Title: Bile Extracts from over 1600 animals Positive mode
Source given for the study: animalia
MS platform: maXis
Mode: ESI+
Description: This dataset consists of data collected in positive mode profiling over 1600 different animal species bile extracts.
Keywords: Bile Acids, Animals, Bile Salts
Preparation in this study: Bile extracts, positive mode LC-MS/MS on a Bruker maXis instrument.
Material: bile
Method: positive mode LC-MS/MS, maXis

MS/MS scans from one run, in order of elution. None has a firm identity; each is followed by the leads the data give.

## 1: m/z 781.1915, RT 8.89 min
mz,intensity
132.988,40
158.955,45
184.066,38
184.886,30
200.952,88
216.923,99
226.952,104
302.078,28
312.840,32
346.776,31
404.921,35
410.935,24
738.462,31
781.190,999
Likely siloxane background ion. This scan alone may not settle the call. (p = 0.93)

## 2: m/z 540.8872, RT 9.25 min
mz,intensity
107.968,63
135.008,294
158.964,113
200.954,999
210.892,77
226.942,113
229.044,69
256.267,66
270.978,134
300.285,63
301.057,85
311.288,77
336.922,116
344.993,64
Likely inorganic or metal-containing ion. This scan alone may not settle the call. (p = 0.74)

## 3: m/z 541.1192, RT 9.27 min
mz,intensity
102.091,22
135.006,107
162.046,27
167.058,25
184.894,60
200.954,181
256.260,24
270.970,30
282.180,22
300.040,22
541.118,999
Likely siloxane background ion. This scan alone may not settle the call. (p = 0.93)

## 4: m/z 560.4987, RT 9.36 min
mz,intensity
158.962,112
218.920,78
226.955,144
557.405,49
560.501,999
Composition C34H67NNaO3+; not identified further. This ion alone may not settle the call.

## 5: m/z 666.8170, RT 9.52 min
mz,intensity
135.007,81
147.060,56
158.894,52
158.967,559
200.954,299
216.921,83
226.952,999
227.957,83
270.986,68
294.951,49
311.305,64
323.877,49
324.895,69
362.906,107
Likely inorganic or metal-containing ion. (p = 0.80)

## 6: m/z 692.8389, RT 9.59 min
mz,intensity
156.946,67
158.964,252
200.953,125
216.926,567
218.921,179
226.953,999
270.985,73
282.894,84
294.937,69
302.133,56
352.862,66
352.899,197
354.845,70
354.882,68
Likely inorganic or metal-containing ion. (p = 0.80)

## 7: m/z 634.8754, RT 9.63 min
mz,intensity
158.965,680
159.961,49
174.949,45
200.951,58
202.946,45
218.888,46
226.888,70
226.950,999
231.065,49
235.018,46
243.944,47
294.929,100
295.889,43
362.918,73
Likely inorganic or metal-containing ion. (p = 0.80)

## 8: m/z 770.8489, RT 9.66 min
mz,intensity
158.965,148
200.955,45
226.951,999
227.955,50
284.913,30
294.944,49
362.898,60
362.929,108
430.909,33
Likely salt cluster ion: C11H7O18F6Na10+. (p = 0.90)

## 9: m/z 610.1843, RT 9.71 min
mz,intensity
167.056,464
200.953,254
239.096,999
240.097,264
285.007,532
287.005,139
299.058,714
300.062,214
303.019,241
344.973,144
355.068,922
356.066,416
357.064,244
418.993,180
Likely siloxane background ion. This scan alone may not settle the call. (p = 0.93)

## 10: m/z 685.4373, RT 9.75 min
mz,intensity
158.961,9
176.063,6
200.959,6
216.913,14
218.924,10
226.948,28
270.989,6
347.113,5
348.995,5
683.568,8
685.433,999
Composition C42H63NaO4P+; not identified further. This ion alone may not settle the call.

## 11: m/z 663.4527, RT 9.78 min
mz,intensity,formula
158.967,221,
226.949,225,
307.116,80,
383.123,96,
439.203,536,C26H32O4P+
440.210,77,
495.185,158,
495.263,999,C30H40O4P+
496.229,106,
496.271,463,
551.324,537,C34H48O4P+
552.324,145,
607.390,261,C38H56O4P+ (C4H8 lost)
608.395,183,
Likely Tris(2,4-di-tert-butylphenyl)phosphate, CC(C)(C)c1ccc(OP(=O)(Oc2ccc(C(C)(C)C)cc2C(C)(C)C)Oc2ccc(C(C)(C)C)cc2C(C)(C)C)c(C(C)(C)C)c1 (C42H63O4P, [M+H]+). (p = 0.80).
Ranked candidates for C42H63O4P [M+H]+: Tris(2,4-di-tert-butylphenyl)phosphate, CC(C)(C)c1ccc(OP(=O)(Oc2ccc(C(C)(C)C)cc2C(C)(C)C)Oc2ccc(C(C)(C)C)cc2C(C)(C)C)c(C(C)(C)C)c1 (0.80) | not listed (0.20)

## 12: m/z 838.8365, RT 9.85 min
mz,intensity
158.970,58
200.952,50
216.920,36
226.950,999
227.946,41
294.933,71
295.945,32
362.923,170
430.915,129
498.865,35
Likely salt cluster ion: C12H8O20F6Na11+. (p = 0.89)

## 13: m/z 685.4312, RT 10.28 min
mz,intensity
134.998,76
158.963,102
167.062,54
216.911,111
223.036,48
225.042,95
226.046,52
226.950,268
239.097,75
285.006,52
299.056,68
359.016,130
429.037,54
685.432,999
Likely siloxane background ion. This scan alone may not settle the call. (p = 0.93)

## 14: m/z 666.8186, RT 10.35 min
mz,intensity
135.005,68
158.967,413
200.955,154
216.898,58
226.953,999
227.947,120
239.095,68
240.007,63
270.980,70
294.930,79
Likely inorganic or metal-containing ion. (p = 0.80)

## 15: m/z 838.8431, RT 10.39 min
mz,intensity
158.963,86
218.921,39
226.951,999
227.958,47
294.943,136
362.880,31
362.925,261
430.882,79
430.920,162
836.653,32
Likely salt cluster ion: C12H8O20F6Na11+. (p = 0.89)

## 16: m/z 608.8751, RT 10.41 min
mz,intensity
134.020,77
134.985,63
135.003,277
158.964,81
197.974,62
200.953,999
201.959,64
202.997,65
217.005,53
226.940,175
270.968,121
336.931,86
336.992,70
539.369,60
Likely inorganic or metal-containing ion. (p = 0.80)

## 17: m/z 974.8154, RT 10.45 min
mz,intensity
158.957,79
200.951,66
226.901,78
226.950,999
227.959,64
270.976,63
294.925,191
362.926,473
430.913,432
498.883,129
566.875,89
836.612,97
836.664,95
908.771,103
Tentative composition C63H108NO6+. This scan alone may not settle the call. Some main peaks are unassigned, so the spectrum may be mixed.

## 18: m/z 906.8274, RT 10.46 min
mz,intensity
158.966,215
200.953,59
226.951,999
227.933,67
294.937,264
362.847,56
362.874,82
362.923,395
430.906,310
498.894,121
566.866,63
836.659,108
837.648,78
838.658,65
Likely salt cluster ion: C13H13O26Na14+. This scan alone may not settle the call. (p = 0.88)

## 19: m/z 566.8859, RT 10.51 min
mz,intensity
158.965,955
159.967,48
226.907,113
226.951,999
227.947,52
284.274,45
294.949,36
Likely inorganic or metal-containing ion. (p = 0.80)

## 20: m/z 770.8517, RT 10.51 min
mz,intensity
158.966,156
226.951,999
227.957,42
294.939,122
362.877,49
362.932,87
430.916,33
Likely salt cluster ion: C11H7O18F6Na10+. (p = 0.90)

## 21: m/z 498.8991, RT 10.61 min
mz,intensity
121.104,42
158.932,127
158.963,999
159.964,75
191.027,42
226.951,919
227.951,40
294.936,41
Likely inorganic or metal-containing ion. (p = 0.80)

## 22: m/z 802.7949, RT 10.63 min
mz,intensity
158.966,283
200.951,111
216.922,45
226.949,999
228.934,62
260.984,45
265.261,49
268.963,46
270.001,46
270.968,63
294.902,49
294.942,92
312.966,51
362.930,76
Likely salt cluster ion: C9H13O20Cl2Na11K+. (p = 0.68)

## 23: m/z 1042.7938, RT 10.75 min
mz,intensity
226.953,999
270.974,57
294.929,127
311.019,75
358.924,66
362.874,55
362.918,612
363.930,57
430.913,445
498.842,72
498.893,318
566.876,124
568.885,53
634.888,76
Tentative composition C64H109NNaO8+. This ion alone may not settle the call. Some main peaks are unassigned, so the spectrum may be mixed.

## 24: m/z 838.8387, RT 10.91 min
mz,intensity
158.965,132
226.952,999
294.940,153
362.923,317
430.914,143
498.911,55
Likely salt cluster ion: C12H8O20F6Na11+. (p = 0.89)

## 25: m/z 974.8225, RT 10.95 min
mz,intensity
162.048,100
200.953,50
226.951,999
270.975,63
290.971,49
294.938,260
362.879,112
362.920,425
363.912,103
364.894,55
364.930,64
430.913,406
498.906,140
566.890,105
Tentative composition C63H108NO6+. This scan alone may not settle the call. Some main peaks are unassigned, so the spectrum may be mixed.

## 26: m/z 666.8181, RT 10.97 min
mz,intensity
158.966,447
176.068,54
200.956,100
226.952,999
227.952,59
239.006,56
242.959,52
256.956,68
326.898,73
Likely inorganic or metal-containing ion. (p = 0.80)

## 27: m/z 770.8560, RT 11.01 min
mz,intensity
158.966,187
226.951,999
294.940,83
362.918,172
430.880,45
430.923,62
Likely salt cluster ion: C11H7O18F6Na10+. (p = 0.90)

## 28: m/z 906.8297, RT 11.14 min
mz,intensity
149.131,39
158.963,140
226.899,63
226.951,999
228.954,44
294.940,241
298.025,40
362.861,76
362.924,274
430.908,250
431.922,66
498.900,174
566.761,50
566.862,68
Likely salt cluster ion: C13H13O26Na14+. This scan alone may not settle the call. (p = 0.88)

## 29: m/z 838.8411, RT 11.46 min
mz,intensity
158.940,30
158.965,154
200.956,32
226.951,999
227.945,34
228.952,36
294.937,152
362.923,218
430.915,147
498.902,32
Likely salt cluster ion: C12H8O20F6Na11+. (p = 0.89)
